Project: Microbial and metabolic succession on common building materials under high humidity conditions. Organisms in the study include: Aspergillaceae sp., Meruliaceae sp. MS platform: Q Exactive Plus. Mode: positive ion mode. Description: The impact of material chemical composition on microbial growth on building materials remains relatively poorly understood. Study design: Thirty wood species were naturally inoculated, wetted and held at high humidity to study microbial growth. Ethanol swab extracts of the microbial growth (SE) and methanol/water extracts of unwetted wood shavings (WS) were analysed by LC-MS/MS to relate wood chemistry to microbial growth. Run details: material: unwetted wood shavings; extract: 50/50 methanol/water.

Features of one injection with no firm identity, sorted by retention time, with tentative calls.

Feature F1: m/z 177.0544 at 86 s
(149.0231, 100) C8H5O3+ (C2H4 lost)
(128.9506, 16)
(96.9608, 14)
(118.0317, 12)
(113.9636, 9)
(75.0260, 8)
(150.0266, 7)
(117.9348, 7)
(120.0806, 6)
(131.0015, 6)
(135.9453, 5)
(70.0650, 5)
(141.9585, 4)
(159.9456, 4)
Tentatively Monoethyl phthalate, CCOC(=O)c1ccccc1C(=O)O (C10H10O4, [M+H-H2O]+). Confidence 0.50.
Chance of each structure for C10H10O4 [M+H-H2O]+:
Monoethyl phthalate, CCOC(=O)c1ccccc1C(=O)O, p=0.50
not listed, p=0.50

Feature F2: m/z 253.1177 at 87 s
(114.0912, 100) C6H12NO+
(225.1702, 67)
(98.0598, 58) C5H8NO+
(253.1183, 54) precursor
(225.0051, 53)
(158.0809, 52) C7H12NO3+ (C5H5NO lost)
(72.0806, 51) C4H10N+
(170.9733, 47)
(96.0442, 41) C5H6NO+
(206.9940, 40)
(70.0650, 31) C4H8N+
(124.0870, 31)
(132.9580, 28)
(130.0861, 21) C6H12NO2+
(237.0867, 21) C11H13N2O4+ (CH4 lost)
(85.0283, 19) C4H5O2+
(114.9477, 19)
(122.0711, 11)
(97.0283, 9) C5H5O2+
(144.1021, 9) C7H14NO2+
(193.0971, 8) C10H13N2O2+ (C2H4O2 lost)
(195.1122, 7) C10H15N2O2+ (C2H2O2 lost)
(235.1194, 7)
(234.9391, 6)
(164.9849, 6)
(144.9576, 6)
(116.0706, 6) C5H10NO2+
(72.9369, 6)
(235.1549, 6)
(131.9502, 6)
(136.0758, 6) C8H10NO+
(136.0617, 6)
(129.1021, 6) C6H13N2O+
(104.1070, 6)
(69.0333, 6) C4H5O+
(160.9934, 5)
Ion formula probably C12H17N2O4+. Confidence 0.69.

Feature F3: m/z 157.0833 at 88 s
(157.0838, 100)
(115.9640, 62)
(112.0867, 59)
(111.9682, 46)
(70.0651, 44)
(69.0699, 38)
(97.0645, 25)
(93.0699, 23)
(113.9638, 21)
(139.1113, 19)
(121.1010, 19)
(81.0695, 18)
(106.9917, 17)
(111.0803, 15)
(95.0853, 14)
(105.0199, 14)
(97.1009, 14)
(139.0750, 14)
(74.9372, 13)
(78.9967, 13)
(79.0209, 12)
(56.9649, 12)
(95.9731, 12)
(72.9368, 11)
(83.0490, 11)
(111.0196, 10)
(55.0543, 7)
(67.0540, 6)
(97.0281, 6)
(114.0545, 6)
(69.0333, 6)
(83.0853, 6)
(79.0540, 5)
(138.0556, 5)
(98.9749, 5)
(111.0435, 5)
Fragments with one fitting formula: 114.0545 C5H8NO2+.

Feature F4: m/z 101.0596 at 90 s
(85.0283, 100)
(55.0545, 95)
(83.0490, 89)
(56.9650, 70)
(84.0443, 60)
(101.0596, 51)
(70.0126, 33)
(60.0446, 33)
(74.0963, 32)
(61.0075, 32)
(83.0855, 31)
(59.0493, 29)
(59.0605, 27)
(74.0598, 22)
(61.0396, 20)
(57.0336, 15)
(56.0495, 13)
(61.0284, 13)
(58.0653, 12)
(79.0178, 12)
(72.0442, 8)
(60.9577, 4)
Ion C5H9O2+, likely [M+H]+ of C5H8O2; structure open.

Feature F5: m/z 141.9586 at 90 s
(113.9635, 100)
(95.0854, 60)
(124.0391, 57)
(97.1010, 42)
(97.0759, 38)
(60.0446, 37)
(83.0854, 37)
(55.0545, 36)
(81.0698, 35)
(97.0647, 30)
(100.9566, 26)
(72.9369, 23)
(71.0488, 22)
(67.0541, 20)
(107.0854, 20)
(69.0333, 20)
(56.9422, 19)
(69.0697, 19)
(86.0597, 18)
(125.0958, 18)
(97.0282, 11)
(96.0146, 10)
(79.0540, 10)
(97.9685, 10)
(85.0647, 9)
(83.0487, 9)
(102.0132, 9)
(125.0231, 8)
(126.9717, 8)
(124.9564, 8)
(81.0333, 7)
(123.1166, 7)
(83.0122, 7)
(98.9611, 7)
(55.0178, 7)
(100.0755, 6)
Likely iron adduct ion: FeC3H4NO2+. A better scan would help confirm this. Confidence 0.95.

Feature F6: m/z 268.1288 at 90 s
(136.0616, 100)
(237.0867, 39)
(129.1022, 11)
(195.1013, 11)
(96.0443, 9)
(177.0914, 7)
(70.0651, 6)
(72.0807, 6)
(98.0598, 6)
Precursor loses CH5N to 237.0867. Fragments with one fitting formula: 72.0807 C4H10N+, 70.0651 C4H8N+.

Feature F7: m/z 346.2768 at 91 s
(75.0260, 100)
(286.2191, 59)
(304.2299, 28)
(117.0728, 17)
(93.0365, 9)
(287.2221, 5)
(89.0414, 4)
Ranked ion formulas (unconfirmed): C19H40NO2S+ (score 0.20, explains 79%). Precursor loses C3H6 to 304.2299.

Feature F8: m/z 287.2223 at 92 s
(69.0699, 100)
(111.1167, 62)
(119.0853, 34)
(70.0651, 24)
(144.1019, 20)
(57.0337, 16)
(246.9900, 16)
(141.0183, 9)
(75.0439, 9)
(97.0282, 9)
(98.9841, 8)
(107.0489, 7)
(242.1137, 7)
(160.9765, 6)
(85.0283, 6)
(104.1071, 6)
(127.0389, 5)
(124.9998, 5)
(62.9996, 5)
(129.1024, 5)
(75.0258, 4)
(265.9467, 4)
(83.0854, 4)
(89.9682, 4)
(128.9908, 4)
Fragments with one fitting formula: 111.1167 C8H15+, 85.0283 C4H5O2+, 75.0439 C3H7O2+, 70.0651 C4H8N+, 69.0699 C5H9+, 57.0337 C3H5O+. Often a marker: 70.0651 (proline immonium); isomers are possible.

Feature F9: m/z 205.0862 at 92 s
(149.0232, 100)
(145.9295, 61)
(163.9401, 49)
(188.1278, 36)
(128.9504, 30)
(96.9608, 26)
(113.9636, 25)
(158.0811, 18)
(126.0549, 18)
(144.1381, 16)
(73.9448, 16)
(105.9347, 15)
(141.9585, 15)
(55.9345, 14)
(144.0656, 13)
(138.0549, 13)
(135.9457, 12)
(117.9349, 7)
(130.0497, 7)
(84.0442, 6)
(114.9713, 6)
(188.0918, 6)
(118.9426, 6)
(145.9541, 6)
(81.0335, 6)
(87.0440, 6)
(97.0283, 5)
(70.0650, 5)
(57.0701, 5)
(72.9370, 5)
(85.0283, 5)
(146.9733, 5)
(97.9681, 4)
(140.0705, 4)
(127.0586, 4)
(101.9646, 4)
Ion formula probably C12H13O3+. May be an in-source fragment. Much of the strong signal is not assigned to this ion.

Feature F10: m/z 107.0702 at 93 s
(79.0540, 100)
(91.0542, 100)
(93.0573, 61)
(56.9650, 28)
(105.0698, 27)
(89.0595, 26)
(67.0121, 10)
Composition C4H11O3+; not identified further. Much of the strong signal is not assigned to this ion.

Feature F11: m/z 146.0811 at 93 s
(146.0808, 100) precursor
(100.0754, 87) C5H10NO+ (CH2O2 lost)
(86.0599, 38) C4H8NO+ (C2H4O2 lost)
(60.0446, 25) C2H6NO+ (C4H6O2 lost)
(99.1110, 15)
(82.0649, 14) C5H8N+ (CH2O2 + H2O lost)
(128.9505, 13)
(101.0530, 13)
(128.0704, 11) C6H10NO2+ (H2O lost)
(87.0439, 6) C4H7O2+ (C2H5NO lost)
(96.9608, 5)
(141.0737, 4)
(102.0498, 4)
(69.0335, 4) C4H5O+ (C2H7NO2 lost)
(60.0471, 4)
(137.8678, 4)
(141.0618, 4)
Ion C6H12NO3+, likely [M+H]+ of C6H11NO3; structure open. A better scan would help confirm this. Confidence 0.85.
Chance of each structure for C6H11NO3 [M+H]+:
CN1CC(O)CC1C(=O)O, p=0.08
O=C(O)C1CCC(O)CN1, p=0.07
not listed, p=0.85

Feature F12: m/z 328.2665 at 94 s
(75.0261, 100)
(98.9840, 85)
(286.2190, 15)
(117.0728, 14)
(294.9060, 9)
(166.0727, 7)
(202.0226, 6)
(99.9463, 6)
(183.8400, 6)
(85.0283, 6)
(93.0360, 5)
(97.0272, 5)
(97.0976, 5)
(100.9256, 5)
Precursor loses C3H6 to 286.2190. Fragments with one fitting formula: 85.0283 C4H5O2+.

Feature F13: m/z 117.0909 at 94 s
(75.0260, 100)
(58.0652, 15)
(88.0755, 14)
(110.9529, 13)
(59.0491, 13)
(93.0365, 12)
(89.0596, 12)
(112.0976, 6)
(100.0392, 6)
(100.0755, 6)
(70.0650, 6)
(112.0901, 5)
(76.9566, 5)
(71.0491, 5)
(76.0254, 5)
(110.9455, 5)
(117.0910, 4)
Ion formula probably C6H13O2+. A better scan would help confirm this. Much of the strong signal is not assigned to this ion.

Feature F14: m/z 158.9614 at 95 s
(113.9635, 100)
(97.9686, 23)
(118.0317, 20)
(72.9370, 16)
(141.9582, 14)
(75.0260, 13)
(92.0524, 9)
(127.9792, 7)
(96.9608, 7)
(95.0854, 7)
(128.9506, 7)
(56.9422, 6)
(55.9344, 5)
Likely inorganic or metal-containing ion. Confidence 0.80.

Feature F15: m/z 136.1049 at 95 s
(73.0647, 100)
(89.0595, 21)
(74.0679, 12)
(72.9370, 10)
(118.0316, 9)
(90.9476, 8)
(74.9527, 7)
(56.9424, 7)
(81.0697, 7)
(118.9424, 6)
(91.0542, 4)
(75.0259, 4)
Likely 2-(2-Ethoxyethoxy)ethanol, CCOCCOCCO (C6H14O3, [M+H]+). The selected precursor is its M+1 isotope peak. Confidence 0.76.
